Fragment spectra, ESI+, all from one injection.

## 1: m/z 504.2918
strong (>30%): 169.0858 [C9H13O3+] 255.1700 [C13H23N2O3+] 317.2067 [C15H29N2O5+]
medium (5-30%): 88.0393 [C3H6NO2+] 97.0647 [C6H9O+] 113.0596 [C6H9O2+] 215.0913 [C10H15O5+] 229.1909 [C12H25N2O2+] 273.1804 [C13H25N2O4+] 487.2647 [C23H39N2O9+]
Assignment: Likely formula C23H38N2O9 ([M+NH4]+, ion C23H42N3O9+). Retention time: 3.9 min.

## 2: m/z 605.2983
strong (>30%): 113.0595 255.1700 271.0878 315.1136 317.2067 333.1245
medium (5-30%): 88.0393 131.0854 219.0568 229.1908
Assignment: Fragments with one fitting formula: 131.0854 C10H11+, 113.0595 C6H9O2+, 88.0393 C3H6NO2+. Ranked ion formulas (unconfirmed): C36H40F3N2O3+ 0.45. Retention time: 3.9 min.

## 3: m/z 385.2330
strong (>30%): 113.0596 [C6H9O2+] 255.1702 [C13H23N2O3+] 385.2333 [C19H33N2O6+ (precursor)]
medium (5-30%): 88.0393 [C3H6NO2+] 219.0570
weak (<5%): 131.0702 212.1645 [C12H22NO2+]
Assignment: [M+H]+ of C19H32N2O6; a weak lead is C=C(C)C(=O)OCCOC(=O)NC1CC(C)(C)CC(C)(CNC(=O)OC)C1 or something close to it. Retention time: 4.3 min.
Structure candidates for C19H32N2O6 [M+H]+, most likely first: C=C(C)C(=O)OCCOC(=O)NC1CC(C)(C)CC(C)(CNC(=O)OC)C1 (0.41); C=C(C)C(=O)OCCOC(=O)NCC1(C)CC(NC(=O)OC)CC(C)(C)C1 (in silico) (0.08); other (0.51)

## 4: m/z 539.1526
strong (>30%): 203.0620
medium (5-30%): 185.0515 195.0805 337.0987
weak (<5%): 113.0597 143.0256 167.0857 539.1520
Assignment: Ranked ion formulas (unconfirmed): C21H32O14P+ 0.76. If right, neutral C21H31O14P, [M+H]+. Retention time: 3.9 min.

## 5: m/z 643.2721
strong (>30%): 135.0803 [C9H11O+] 173.0785 [C6H14NaO4+] 173.0958 [C12H13O+] 599.2823 [C31H44NaO10+] 643.2723 [C32H44NaO12+ (precursor)]
medium (5-30%): 171.0627 [C6H12NaO4+] 209.1171 [C12H17O3+]
weak (<5%): 107.0490 217.0681
Assignment: Tentative composition C32H44NaO12+. Retention time: 4.2 min.

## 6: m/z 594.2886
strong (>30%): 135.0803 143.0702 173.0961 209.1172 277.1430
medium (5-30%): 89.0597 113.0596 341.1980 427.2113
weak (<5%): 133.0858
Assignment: Fragments with one fitting formula: 143.0702 C7H11O3+, 135.0803 C9H11O+, 113.0596 C6H9O2+, 89.0597 C4H9O2+. Ranked ion formulas (unconfirmed): C30H44NO11+ 0.11. Retention time: 4.2 min.

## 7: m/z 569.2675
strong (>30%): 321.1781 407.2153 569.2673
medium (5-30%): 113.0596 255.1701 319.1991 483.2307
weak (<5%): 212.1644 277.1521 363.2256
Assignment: Losses from the precursor: C6H10O5 to 407.2153. Fragments with one fitting formula: 113.0596 C6H9O2+. Retention time: 4.2 min.

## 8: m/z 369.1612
strong (>30%): 185.0512 203.0617
medium (5-30%): 143.0255 154.0775 [C12H10+•] 167.1065 183.0356 214.9448 219.0567 369.1606 [C22H26O3P+ (precursor)]
weak (<5%): 274.9809
Assignment: Likely formula C22H25O3P ([M+H]+, ion C22H26O3P+). Retention time: 4.1 min.

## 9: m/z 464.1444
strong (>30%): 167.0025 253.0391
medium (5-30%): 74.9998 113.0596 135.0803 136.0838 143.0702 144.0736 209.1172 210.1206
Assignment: Fragments with one fitting formula: 143.0702 C7H11O3+, 135.0803 C9H11O+, 113.0596 C6H9O2+. Retention time: 4.0 min.

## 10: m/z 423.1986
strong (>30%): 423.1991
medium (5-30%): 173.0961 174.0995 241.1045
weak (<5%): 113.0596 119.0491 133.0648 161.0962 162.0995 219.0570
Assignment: Fragments with one fitting formula: 113.0596 C6H9O2+. Retention time: 4.0 min.

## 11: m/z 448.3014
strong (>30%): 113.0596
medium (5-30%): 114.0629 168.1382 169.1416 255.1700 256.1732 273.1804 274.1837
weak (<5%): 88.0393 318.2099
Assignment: Fragments with one fitting formula: 168.1382 C10H18NO+, 113.0596 C6H9O2+. Retention time: 3.7 min.

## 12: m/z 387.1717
strong (>30%): 203.0619
medium (5-30%): 81.0700 [C6H9+] 99.0804 [C6H11O+] 143.0256 185.0514 271.0880 387.1719 [C22H28O4P+ (precursor)]
weak (<5%): 183.0357 301.1346
Assignment: Tentative composition C22H28O4P+. This ion alone may not settle the call. Retention time: 4.1 min.

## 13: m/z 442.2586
strong (>30%): 442.2596 [C26H36NO5+ (precursor)]
medium (5-30%): 84.0809 [C5H10N+] 86.0966 [C5H12N+] 89.0598 113.0597 [C6H9O2+] 173.0963 [C12H13O+] 175.1117 [C12H15O+] 218.1540 [C14H20NO+] 231.1381 [C15H19O2+] 250.1438 [C14H20NO3+]
Assignment: Likely formula C26H35NO5 ([M+H]+, ion C26H36NO5+). Retention time: 3.8 min.

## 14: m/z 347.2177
strong (>30%): 113.0597 [C6H9O2+] 129.0546 [C6H9O3+] 228.1595 [C12H22NO3+]
medium (5-30%): 88.0394 [C3H6NO2+] 131.0702 [C6H11O3+] 147.0651 [C6H11O4+] 155.1066 [C9H15O2+] 156.1101 184.1331 [C10H18NO2+] 219.0571
Assignment: Tentative composition C16H31N2O6+. Retention time: 3.8 min.

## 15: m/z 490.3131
strong (>30%): 87.0441 [C4H7O2+] 113.0596 [C6H9O2+]
medium (5-30%): 88.0474 114.0629 255.1701 [C13H23N2O3+] 256.1733
weak (<5%): 88.0392 105.0545
Assignment: Tentative composition C23H44N3O8+. A better scan would help confirm this. Retention time: 4.3 min.

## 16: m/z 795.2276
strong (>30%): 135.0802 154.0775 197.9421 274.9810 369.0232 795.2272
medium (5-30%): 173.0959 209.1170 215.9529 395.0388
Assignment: Fragments with one fitting formula: 135.0802 C9H11O+. Retention time: 4.1 min.

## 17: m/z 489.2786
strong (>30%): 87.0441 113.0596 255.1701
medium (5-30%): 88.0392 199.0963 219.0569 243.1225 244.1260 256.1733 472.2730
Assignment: Fragments with one fitting formula: 113.0596 C6H9O2+, 88.0392 C3H6NO2+, 87.0441 C4H7O2+. Retention time: 4.3 min.

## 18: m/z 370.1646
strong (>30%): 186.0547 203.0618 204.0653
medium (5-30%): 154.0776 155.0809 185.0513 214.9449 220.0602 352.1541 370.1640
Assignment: Tentative composition C22H26O3P+. What was isolated is the M+1 isotope of that ion. Retention time: 4.1 min.

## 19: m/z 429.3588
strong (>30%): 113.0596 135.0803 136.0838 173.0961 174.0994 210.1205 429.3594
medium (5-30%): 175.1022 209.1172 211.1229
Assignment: Fragments with one fitting formula: 135.0803 C9H11O+, 113.0596 C6H9O2+. Retention time: 4.1 min.

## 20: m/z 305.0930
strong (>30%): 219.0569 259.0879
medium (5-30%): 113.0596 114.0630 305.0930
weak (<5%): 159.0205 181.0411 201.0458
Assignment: Losses from the precursor: CH2O2 to 259.0879. Fragments with one fitting formula: 113.0596 C6H9O2+. Ranked ion formulas (unconfirmed): C15H14FN2O4+ 0.47; C16H18O4P+ 0.44. Retention time: 4.0 min.

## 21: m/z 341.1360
strong (>30%): 341.1360 [C18H22NaO5+ (precursor)]
medium (5-30%): 113.0597 [C6H9O2+] 131.0702 [C6H11O3+] 132.0736 147.0804 [C10H11O+] 173.0808 [C8H13O4+] 173.0961 [C12H13O+] 266.1463
weak (<5%): 83.0856 [C6H11+] 135.0804 [C9H11O+]
Assignment: Tentative composition C18H22NaO5+. Retention time: 3.9 min.

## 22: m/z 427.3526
strong (>30%): 135.0802 [C9H11O+] 173.0959 [C12H13O+] 209.1170 [C12H17O3+]
medium (5-30%): 107.0490 [C7H7O+] 113.0595 [C6H9O2+] 427.3525 [C24H47N2O4+ (precursor)]
weak (<5%): 145.0646
Assignment: Tentative composition C24H47N2O4+. A better scan would help confirm this. Retention time: 4.1 min.

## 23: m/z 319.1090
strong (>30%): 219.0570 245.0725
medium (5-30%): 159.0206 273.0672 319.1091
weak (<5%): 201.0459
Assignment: Ranked ion formulas (unconfirmed): C17H20O4P+ 0.85. If right, neutral C17H19O4P, [M+H]+. Assuming C17H20O4P+: fragments: 273.0672 C15H14O3P+, 159.0206 C6H8O3P+. Retention time: 4.0 min.

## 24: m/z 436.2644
strong (>30%): 87.0441 [C4H7O2+] 113.0596 [C6H9O2+] 117.0545 [C5H9O3+] 173.0960 [C12H13O+]
medium (5-30%): 83.0856 [C6H11+] 129.0909 [C7H13O2+] 131.0490 [C9H7O+] 135.0439 [C8H7O2+] 201.1120 [C10H17O4+] 251.1275
Assignment: Tentative composition C19H38N3O8+. This ion alone may not settle the call. Retention time: 3.8 min.

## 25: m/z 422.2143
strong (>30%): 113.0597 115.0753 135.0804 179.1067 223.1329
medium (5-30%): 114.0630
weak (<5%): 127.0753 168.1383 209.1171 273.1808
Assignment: Fragments with one fitting formula: 135.0804 C9H11O+, 115.0753 C6H11O2+, 113.0597 C6H9O2+. Retention time: 3.8 min.

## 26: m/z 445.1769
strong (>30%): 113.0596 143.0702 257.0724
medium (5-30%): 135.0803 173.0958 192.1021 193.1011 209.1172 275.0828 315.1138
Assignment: Fragments with one fitting formula: 143.0702 C7H11O3+, 135.0803 C9H11O+, 113.0596 C6H9O2+. Retention time: 4.2 min.

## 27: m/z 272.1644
strong (>30%): 133.0885 178.1225 [C11H16NO+] 201.0545 272.1641 [C17H22NO2+ (precursor)]
medium (5-30%): 120.0807 [C8H10N+] 134.0963 [C9H12N+] 135.0439 [C8H7O2+] 160.1121 [C11H14N+] 195.1377 [C12H19O2+] 255.1589
Assignment: Likely formula C17H21NO2 ([M+H]+, ion C17H22NO2+). Retention time: 3.9 min.
Structure candidates for C17H21NO2 [M+H]+, most likely first: 2-[3-methyl-N-(2-phenoxyethyl)anilino]ethanol, Cc1cccc(N(CCO)CCOc2ccccc2)c1 (0.46); other (0.54)

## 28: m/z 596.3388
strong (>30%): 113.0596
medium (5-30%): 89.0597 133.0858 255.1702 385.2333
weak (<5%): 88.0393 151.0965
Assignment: Fragments with one fitting formula: 133.0858 C6H13O3+, 113.0596 C6H9O2+, 89.0597 C4H9O2+. Ranked ion formulas (unconfirmed): C26H50N3O12+ 0.09. Retention time: 4.0 min.

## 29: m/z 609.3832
strong (>30%): 609.3835 [C29H54N4NaO8+ (precursor)]
medium (5-30%): 113.0597 [C6H9O2+] 523.3460 [C25H48N4NaO6+]
weak (<5%): 147.0804 [C10H11O+] 251.1727 [C12H24N2NaO2+] 277.1519 [C13H22N2NaO3+] 295.1619 339.1887 407.2149 521.3663 [C26H50N4NaO5+]
Assignment: Likely formula C29H54N4O8 ([M+Na]+, ion C29H54N4NaO8+). This ion alone may not settle the call. Retention time: 4.4 min.

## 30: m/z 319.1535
strong (>30%): 111.0441 [C6H7O2+] 125.0597 [C7H9O2+] 171.0652 [C8H11O4+]
medium (5-30%): 113.0596 [C6H9O2+] 143.0703 [C7H11O3+] 144.1019 145.1054 147.0804 [C10H11O+] 217.0708
weak (<5%): 153.0546 [C8H9O3+]
Assignment: Tentative composition C18H23O5+. Retention time: 3.9 min.
Structure candidates for C18H22O5 [M+H]+, most likely first: ethyl 4-(2-benzyl-1,3-dioxol-4-yl)-4-methyl-2-oxopentanoate, CCOC(=O)C(=O)CC(C)(C)C1=COC(Cc2ccccc2)O1 (0.11); other (0.89)

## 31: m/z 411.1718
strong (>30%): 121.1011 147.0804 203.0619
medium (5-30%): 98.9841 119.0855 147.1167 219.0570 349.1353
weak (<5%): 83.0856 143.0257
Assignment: Ranked ion formulas (unconfirmed): C24H28O4P+ 0.88; C25H28ClO3+ 0.11. If right, neutral C24H27O4P, [M+H]+. Assuming C24H28O4P+: fragments: 147.1167 C11H15+, 147.0804 C10H11O+, 121.1011 C9H13+, 119.0855 C9H11+, 98.9841 H4O4P+, 83.0856 C6H11+. Retention time: 3.8 min.

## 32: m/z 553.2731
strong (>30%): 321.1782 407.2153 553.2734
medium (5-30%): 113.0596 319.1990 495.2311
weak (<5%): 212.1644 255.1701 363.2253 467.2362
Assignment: Losses from the precursor: C6H10O4 to 407.2153. Fragments with one fitting formula: 113.0596 C6H9O2+. Retention time: 4.1 min.

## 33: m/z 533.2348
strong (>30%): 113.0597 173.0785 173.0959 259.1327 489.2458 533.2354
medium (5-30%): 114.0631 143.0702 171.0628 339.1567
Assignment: Losses from the precursor: CO2 to 489.2458. Fragments with one fitting formula: 143.0702 C7H11O3+, 113.0597 C6H9O2+. Retention time: 4.4 min.

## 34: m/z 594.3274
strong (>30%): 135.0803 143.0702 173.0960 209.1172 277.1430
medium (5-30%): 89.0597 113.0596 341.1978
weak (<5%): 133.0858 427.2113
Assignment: Ranked ion formulas (unconfirmed): C31H48NO10+ 0.81. Assuming C31H48NO10+: assigned ions: 277.1430 C16H21O4+, 209.1172 C12H17O3+, 173.0960 C12H13O+, 143.0702 C7H11O3+, 135.0803 C9H11O+, 133.0858 C6H13O3+, 113.0596 C6H9O2+, 89.0597 C4H9O2+. Retention time: 4.2 min.

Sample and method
Species: Homo sapiens
Acquired on: Q Exactive
This injection: extract: methanol-water (1:1); clinical group: no disease reported; material: tooth powder; method: C18 reverse phase, ESI positive, Q Exactive
Title: phase2 1000 teeth
MassIVE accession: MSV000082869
